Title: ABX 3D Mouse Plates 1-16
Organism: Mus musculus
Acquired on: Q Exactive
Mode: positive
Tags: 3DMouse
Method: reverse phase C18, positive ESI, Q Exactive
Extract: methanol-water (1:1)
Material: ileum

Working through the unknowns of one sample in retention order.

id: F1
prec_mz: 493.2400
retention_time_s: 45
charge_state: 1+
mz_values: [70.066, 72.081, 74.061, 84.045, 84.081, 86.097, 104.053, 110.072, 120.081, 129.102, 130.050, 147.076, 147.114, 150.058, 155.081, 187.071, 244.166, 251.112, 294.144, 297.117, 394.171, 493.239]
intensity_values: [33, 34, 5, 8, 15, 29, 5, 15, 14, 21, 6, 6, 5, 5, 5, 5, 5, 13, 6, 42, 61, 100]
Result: Small ions: 147.076 C5H11N2O3+, 130.050 C5H8NO3+, 120.081 C8H10N+, 110.072 C5H8N3+, 86.097 C5H12N+, 84.081 C5H10N+, 84.045 C4H6NO+, 74.061 C3H8NO+, 72.081 C4H10N+, 70.066 C4H8N+. Often a marker: 120.081 (phenylalanine immonium), 110.072 (histidine immonium), 86.097 (leucine or isoleucine immonium); isomers are possible. Formula: undetermined. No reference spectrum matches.

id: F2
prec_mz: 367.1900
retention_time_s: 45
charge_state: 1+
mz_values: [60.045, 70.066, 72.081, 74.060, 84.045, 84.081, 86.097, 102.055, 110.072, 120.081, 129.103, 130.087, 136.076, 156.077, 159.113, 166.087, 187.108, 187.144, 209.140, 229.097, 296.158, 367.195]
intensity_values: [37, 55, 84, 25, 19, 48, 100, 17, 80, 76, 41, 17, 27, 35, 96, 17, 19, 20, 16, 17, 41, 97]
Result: Small ions: 159.113 C7H15N2O2+, 156.077 C6H10N3O2+, 136.076 C8H10NO+, 130.087 C6H12NO2+, 120.081 C8H10N+, 110.072 C5H8N3+, 102.055 C4H8NO2+, 86.097 C5H12N+, 84.081 C5H10N+, 84.045 C4H6NO+, 74.060 C3H8NO+, 72.081 C4H10N+, 70.066 C4H8N+, 60.045 C2H6NO+. Often a marker: 136.076 (tyrosine immonium), 120.081 (phenylalanine immonium), 110.072 (histidine immonium); isomers are possible. Formula: undetermined. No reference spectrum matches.

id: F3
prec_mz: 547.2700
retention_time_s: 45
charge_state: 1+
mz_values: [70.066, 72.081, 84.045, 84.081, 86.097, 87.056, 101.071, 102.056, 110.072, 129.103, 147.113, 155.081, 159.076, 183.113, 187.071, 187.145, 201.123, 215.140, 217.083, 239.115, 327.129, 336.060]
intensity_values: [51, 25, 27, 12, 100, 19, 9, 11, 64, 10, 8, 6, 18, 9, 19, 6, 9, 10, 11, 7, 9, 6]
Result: Tentative composition C22H39N6O10+. A better scan would help confirm this. (p = 0.69).
Peaks: 70.066 C4H8N+; 72.081 C4H10N+; 84.045 C4H6NO+; 84.081 C5H10N+; 86.097 C5H12N+; 87.056 C3H7N2O+; 101.071 C4H9N2O+; 102.056 C4H8NO2+; 110.072 C5H8N3+; 147.113 C6H15N2O2+; 155.081 C7H11N2O2+; 183.113 C9H15N2O2+; 187.071 C7H11N2O4+; 187.145 C9H19N2O2+; 201.123 C9H17N2O3+; 215.140 C10H19N2O3+; 239.115 C10H15N4O3+; 327.129 C12H23O10+

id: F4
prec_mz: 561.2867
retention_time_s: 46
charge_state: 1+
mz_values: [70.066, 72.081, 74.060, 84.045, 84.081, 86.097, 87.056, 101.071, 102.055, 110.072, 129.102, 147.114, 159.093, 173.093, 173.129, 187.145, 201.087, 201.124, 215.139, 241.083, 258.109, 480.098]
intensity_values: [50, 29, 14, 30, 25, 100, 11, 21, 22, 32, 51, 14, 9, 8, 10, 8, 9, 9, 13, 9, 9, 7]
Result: Small ions: 173.129 C8H17N2O2+, 173.093 C7H13N2O3+, 147.114 C6H15N2O2+, 110.072 C5H8N3+, 102.055 C4H8NO2+, 101.071 C4H9N2O+, 87.056 C3H7N2O+, 86.097 C5H12N+, 84.081 C5H10N+, 84.045 C4H6NO+, 74.060 C3H8NO+, 72.081 C4H10N+, 70.066 C4H8N+. Often a marker: 110.072 (histidine immonium), 86.097 (leucine or isoleucine immonium), 84.081 (lysine or pipecolate immonium); isomers are possible. Formula: undetermined. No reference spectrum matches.

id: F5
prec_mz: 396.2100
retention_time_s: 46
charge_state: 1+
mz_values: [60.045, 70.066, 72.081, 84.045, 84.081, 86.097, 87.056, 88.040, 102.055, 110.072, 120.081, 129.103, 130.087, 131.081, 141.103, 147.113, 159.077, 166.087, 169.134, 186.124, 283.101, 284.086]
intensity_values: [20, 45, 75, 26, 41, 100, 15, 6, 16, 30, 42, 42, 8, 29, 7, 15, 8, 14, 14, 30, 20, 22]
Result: Small ions: 166.087 C9H12NO2+, 159.077 C6H11N2O3+, 147.113 C6H15N2O2+, 141.103 C7H13N2O+, 131.081 C5H11N2O2+, 130.087 C6H12NO2+, 120.081 C8H10N+, 110.072 C5H8N3+, 102.055 C4H8NO2+, 88.040 C3H6NO2+, 87.056 C3H7N2O+, 86.097 C5H12N+, 84.081 C5H10N+, 84.045 C4H6NO+, 72.081 C4H10N+, 70.066 C4H8N+, 60.045 C2H6NO+. Often a marker: 120.081 (phenylalanine immonium), 110.072 (histidine immonium), 86.097 (leucine or isoleucine immonium); isomers are possible. Formula: undetermined. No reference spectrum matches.

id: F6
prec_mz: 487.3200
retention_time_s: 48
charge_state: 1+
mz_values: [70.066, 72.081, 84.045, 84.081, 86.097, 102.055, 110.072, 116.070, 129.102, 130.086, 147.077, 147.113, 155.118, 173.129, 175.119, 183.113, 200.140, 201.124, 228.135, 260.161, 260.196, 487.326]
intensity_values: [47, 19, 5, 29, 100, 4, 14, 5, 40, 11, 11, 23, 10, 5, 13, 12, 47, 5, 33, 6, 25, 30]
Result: Small ions: 155.118 C8H15N2O+, 147.113 C6H15N2O2+, 147.077 C5H11N2O3+, 110.072 C5H8N3+, 86.097 C5H12N+, 84.081 C5H10N+, 84.045 C4H6NO+, 72.081 C4H10N+, 70.066 C4H8N+. Often a marker: 86.097 (leucine or isoleucine immonium), 84.081 (lysine or pipecolate immonium), 70.066 (proline immonium); isomers are possible. Formula: undetermined. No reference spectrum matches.

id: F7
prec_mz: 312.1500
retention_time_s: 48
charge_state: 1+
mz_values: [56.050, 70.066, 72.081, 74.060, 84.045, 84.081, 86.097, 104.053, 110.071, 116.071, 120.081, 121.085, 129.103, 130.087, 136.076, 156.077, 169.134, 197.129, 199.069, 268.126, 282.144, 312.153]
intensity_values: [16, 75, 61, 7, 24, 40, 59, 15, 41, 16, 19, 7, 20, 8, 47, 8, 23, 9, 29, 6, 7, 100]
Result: Small ions: 169.134 C9H17N2O+, 156.077 C6H10N3O2+, 130.087 C6H12NO2+, 120.081 C8H10N+, 110.071 C5H8N3+, 86.097 C5H12N+, 84.081 C5H10N+, 84.045 C4H6NO+, 74.060 C3H8NO+, 72.081 C4H10N+, 70.066 C4H8N+, 56.050 C3H6N+. Often a marker: 120.081 (phenylalanine immonium), 110.071 (histidine immonium), 86.097 (leucine or isoleucine immonium); isomers are possible. Formula: undetermined. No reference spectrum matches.

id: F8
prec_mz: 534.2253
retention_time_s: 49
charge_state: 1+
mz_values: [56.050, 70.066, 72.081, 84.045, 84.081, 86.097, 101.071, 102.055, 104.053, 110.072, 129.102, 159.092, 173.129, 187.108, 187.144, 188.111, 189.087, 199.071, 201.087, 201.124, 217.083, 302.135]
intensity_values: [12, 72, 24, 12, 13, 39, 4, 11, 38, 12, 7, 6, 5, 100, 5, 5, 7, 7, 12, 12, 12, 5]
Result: Small ions: 173.129 C8H17N2O2+, 159.092 C10H11N2+, 110.072 C5H8N3+, 102.055 C4H8NO2+, 86.097 C5H12N+, 84.081 C5H10N+, 84.045 C4H6NO+, 72.081 C4H10N+, 70.066 C4H8N+, 56.050 C3H6N+. Often a marker: 86.097 (leucine or isoleucine immonium), 70.066 (proline immonium); isomers are possible. Formula: undetermined. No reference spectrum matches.
